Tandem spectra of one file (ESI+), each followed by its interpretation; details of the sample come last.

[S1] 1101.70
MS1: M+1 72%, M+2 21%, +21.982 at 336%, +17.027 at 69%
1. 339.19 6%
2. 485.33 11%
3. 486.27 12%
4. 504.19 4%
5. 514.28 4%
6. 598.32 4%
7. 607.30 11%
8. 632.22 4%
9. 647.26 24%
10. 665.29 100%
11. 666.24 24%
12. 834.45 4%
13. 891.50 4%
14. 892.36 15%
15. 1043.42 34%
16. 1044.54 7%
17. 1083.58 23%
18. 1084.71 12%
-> [M+H]+ of C60H92N8O11; a weak lead is Aureobasidin A, CCC(C)C1NC(=O)C2CCCN2C(=O)C(Cc2ccccc2)N(C)C(=O)C(Cc2ccccc2)NC(=O)C(C(C)C)N(C)C(=O)C(C(C)CC)OC(=O)C(C(C)(C)O)N(C)C(=O)C(CC(C)C)NC(=O)C(C(C)C)N(C)C1=O or something close to it. This scan alone may not settle the call. (p = 0.52). RT = 25.4 min Energy setting: 35.
Possible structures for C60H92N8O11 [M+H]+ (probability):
0.52 Aureobasidin A, CCC(C)C1NC(=O)C2CCCN2C(=O)C(Cc2ccccc2)N(C)C(=O)C(Cc2ccccc2)NC(=O)C(C(C)C)N(C)C(=O)C(C(C)CC)OC(=O)C(C(C)(C)O)N(C)C(=O)C(CC(C)C)NC(=O)C(C(C)C)N(C)C1=O
0.03 CCC(C)C1OC(=O)C(C(C)(C)O)N(C)C(=O)C(CC(C)C)NC(=O)C(C(C)C)N(C)C(=O)C(CC(C)C)NC(=O)C2CCCN2C(=O)C(Cc2ccccc2)N(C)C(=O)C(Cc2ccccc2)NC(=O)C(C(C)C)N(C)C1=O
0.45 other

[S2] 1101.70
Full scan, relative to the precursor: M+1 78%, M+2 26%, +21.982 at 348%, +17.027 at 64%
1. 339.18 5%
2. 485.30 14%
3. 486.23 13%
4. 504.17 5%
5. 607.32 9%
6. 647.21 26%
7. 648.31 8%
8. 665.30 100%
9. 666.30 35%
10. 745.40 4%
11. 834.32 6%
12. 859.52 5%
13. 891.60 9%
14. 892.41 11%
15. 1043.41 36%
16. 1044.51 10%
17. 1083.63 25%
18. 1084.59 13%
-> [M+H]+ of C60H92N8O11; a weak lead is Aureobasidin A, CCC(C)C1NC(=O)C2CCCN2C(=O)C(Cc2ccccc2)N(C)C(=O)C(Cc2ccccc2)NC(=O)C(C(C)C)N(C)C(=O)C(C(C)CC)OC(=O)C(C(C)(C)O)N(C)C(=O)C(CC(C)C)NC(=O)C(C(C)C)N(C)C1=O or something close to it. This scan alone may not settle the call. (p = 0.52). RT = 25.4 min Energy setting: 35.
Possible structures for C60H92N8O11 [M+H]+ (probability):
0.52 Aureobasidin A, CCC(C)C1NC(=O)C2CCCN2C(=O)C(Cc2ccccc2)N(C)C(=O)C(Cc2ccccc2)NC(=O)C(C(C)C)N(C)C(=O)C(C(C)CC)OC(=O)C(C(C)(C)O)N(C)C(=O)C(CC(C)C)NC(=O)C(C(C)C)N(C)C1=O
0.03 CCC(C)C1OC(=O)C(C(C)(C)O)N(C)C(=O)C(CC(C)C)NC(=O)C(C(C)C)N(C)C(=O)C(CC(C)C)NC(=O)C2CCCN2C(=O)C(Cc2ccccc2)N(C)C(=O)C(Cc2ccccc2)NC(=O)C(C(C)C)N(C)C1=O
0.45 other

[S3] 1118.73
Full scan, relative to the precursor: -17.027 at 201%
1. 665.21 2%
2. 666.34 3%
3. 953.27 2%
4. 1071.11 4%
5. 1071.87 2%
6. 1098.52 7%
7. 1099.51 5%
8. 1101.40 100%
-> Ion formula probably C60H96N9O11+. This ion alone may not settle the call. RT = 25.3 min Energy setting: 35.

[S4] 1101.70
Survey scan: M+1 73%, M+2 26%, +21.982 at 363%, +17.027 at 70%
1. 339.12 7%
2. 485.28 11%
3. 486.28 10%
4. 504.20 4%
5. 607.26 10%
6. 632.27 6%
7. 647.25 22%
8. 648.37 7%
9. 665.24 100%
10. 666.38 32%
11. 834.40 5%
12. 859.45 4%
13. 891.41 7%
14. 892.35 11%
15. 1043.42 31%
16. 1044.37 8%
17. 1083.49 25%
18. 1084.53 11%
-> [M+H]+ of C60H92N8O11; a weak lead is Aureobasidin A, CCC(C)C1NC(=O)C2CCCN2C(=O)C(Cc2ccccc2)N(C)C(=O)C(Cc2ccccc2)NC(=O)C(C(C)C)N(C)C(=O)C(C(C)CC)OC(=O)C(C(C)(C)O)N(C)C(=O)C(CC(C)C)NC(=O)C(C(C)C)N(C)C1=O or something close to it. This scan alone may not settle the call. (p = 0.52). RT = 25.4 min Energy setting: 35.
Possible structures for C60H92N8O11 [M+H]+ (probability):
0.52 Aureobasidin A, CCC(C)C1NC(=O)C2CCCN2C(=O)C(Cc2ccccc2)N(C)C(=O)C(Cc2ccccc2)NC(=O)C(C(C)C)N(C)C(=O)C(C(C)CC)OC(=O)C(C(C)(C)O)N(C)C(=O)C(CC(C)C)NC(=O)C(C(C)C)N(C)C1=O
0.03 CCC(C)C1OC(=O)C(C(C)(C)O)N(C)C(=O)C(CC(C)C)NC(=O)C(C(C)C)N(C)C(=O)C(CC(C)C)NC(=O)C2CCCN2C(=O)C(Cc2ccccc2)N(C)C(=O)C(Cc2ccccc2)NC(=O)C(C(C)C)N(C)C1=O
0.45 other

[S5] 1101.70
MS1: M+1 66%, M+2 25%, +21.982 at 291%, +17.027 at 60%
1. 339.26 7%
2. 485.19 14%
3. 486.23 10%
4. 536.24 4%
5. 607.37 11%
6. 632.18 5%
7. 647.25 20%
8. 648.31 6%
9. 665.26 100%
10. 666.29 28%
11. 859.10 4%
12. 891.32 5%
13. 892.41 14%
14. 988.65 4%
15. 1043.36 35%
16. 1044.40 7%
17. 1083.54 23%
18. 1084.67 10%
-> [M+H]+ of C60H92N8O11; a weak lead is Aureobasidin A, CCC(C)C1NC(=O)C2CCCN2C(=O)C(Cc2ccccc2)N(C)C(=O)C(Cc2ccccc2)NC(=O)C(C(C)C)N(C)C(=O)C(C(C)CC)OC(=O)C(C(C)(C)O)N(C)C(=O)C(CC(C)C)NC(=O)C(C(C)C)N(C)C1=O or something close to it. This scan alone may not settle the call. (p = 0.52). RT = 25.3 min Energy setting: 35.
Possible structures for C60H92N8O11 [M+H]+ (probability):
0.52 Aureobasidin A, CCC(C)C1NC(=O)C2CCCN2C(=O)C(Cc2ccccc2)N(C)C(=O)C(Cc2ccccc2)NC(=O)C(C(C)C)N(C)C(=O)C(C(C)CC)OC(=O)C(C(C)(C)O)N(C)C(=O)C(CC(C)C)NC(=O)C(C(C)C)N(C)C1=O
0.03 CCC(C)C1OC(=O)C(C(C)(C)O)N(C)C(=O)C(CC(C)C)NC(=O)C(C(C)C)N(C)C(=O)C(CC(C)C)NC(=O)C2CCCN2C(=O)C(Cc2ccccc2)N(C)C(=O)C(Cc2ccccc2)NC(=O)C(C(C)C)N(C)C1=O
0.45 other

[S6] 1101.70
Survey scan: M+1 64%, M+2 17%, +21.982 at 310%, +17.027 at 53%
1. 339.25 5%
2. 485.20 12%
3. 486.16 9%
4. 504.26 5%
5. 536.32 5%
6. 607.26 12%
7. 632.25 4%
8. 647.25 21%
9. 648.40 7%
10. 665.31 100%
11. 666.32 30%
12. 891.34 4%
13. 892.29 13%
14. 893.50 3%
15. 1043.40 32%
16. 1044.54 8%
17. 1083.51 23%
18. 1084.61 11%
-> [M+H]+ of C60H92N8O11; a weak lead is Aureobasidin A, CCC(C)C1NC(=O)C2CCCN2C(=O)C(Cc2ccccc2)N(C)C(=O)C(Cc2ccccc2)NC(=O)C(C(C)C)N(C)C(=O)C(C(C)CC)OC(=O)C(C(C)(C)O)N(C)C(=O)C(CC(C)C)NC(=O)C(C(C)C)N(C)C1=O or something close to it. This scan alone may not settle the call. (p = 0.52). RT = 25.4 min Energy setting: 35.
Possible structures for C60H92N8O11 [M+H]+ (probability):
0.52 Aureobasidin A, CCC(C)C1NC(=O)C2CCCN2C(=O)C(Cc2ccccc2)N(C)C(=O)C(Cc2ccccc2)NC(=O)C(C(C)C)N(C)C(=O)C(C(C)CC)OC(=O)C(C(C)(C)O)N(C)C(=O)C(CC(C)C)NC(=O)C(C(C)C)N(C)C1=O
0.03 CCC(C)C1OC(=O)C(C(C)(C)O)N(C)C(=O)C(CC(C)C)NC(=O)C(C(C)C)N(C)C(=O)C(CC(C)C)NC(=O)C2CCCN2C(=O)C(Cc2ccccc2)N(C)C(=O)C(Cc2ccccc2)NC(=O)C(C(C)C)N(C)C1=O
0.45 other

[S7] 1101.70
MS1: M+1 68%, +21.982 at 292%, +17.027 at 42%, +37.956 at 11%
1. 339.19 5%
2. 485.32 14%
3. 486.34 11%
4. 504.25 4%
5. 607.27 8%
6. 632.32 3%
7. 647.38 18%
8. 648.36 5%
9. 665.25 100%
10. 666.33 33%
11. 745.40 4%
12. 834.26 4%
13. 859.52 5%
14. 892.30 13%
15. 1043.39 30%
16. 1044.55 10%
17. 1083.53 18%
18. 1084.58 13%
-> [M+H]+ of C60H92N8O11; a weak lead is Aureobasidin A, CCC(C)C1NC(=O)C2CCCN2C(=O)C(Cc2ccccc2)N(C)C(=O)C(Cc2ccccc2)NC(=O)C(C(C)C)N(C)C(=O)C(C(C)CC)OC(=O)C(C(C)(C)O)N(C)C(=O)C(CC(C)C)NC(=O)C(C(C)C)N(C)C1=O or something close to it. (p = 0.56). RT = 25.4 min Energy setting: 35.
Possible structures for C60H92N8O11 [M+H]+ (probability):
0.56 Aureobasidin A, CCC(C)C1NC(=O)C2CCCN2C(=O)C(Cc2ccccc2)N(C)C(=O)C(Cc2ccccc2)NC(=O)C(C(C)C)N(C)C(=O)C(C(C)CC)OC(=O)C(C(C)(C)O)N(C)C(=O)C(CC(C)C)NC(=O)C(C(C)C)N(C)C1=O
0.44 other

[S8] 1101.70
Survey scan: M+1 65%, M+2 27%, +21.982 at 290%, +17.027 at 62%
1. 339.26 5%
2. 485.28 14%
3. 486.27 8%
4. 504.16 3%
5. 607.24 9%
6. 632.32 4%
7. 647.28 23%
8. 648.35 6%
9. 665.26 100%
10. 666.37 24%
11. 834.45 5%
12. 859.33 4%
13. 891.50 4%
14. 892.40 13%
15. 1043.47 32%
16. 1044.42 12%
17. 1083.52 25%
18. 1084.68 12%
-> [M+H]+ of C60H92N8O11; a weak lead is Aureobasidin A, CCC(C)C1NC(=O)C2CCCN2C(=O)C(Cc2ccccc2)N(C)C(=O)C(Cc2ccccc2)NC(=O)C(C(C)C)N(C)C(=O)C(C(C)CC)OC(=O)C(C(C)(C)O)N(C)C(=O)C(CC(C)C)NC(=O)C(C(C)C)N(C)C1=O or something close to it. This scan alone may not settle the call. (p = 0.52). RT = 25.4 min Energy setting: 35.
Possible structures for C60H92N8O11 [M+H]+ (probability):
0.52 Aureobasidin A, CCC(C)C1NC(=O)C2CCCN2C(=O)C(Cc2ccccc2)N(C)C(=O)C(Cc2ccccc2)NC(=O)C(C(C)C)N(C)C(=O)C(C(C)CC)OC(=O)C(C(C)(C)O)N(C)C(=O)C(CC(C)C)NC(=O)C(C(C)C)N(C)C1=O
0.03 CCC(C)C1OC(=O)C(C(C)(C)O)N(C)C(=O)C(CC(C)C)NC(=O)C(C(C)C)N(C)C(=O)C(CC(C)C)NC(=O)C2CCCN2C(=O)C(Cc2ccccc2)N(C)C(=O)C(Cc2ccccc2)NC(=O)C(C(C)C)N(C)C1=O
0.45 other

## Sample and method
Acquired on: LTQ-FT (Thermo Fisher Scientific)
Run details: a blank or control run
Data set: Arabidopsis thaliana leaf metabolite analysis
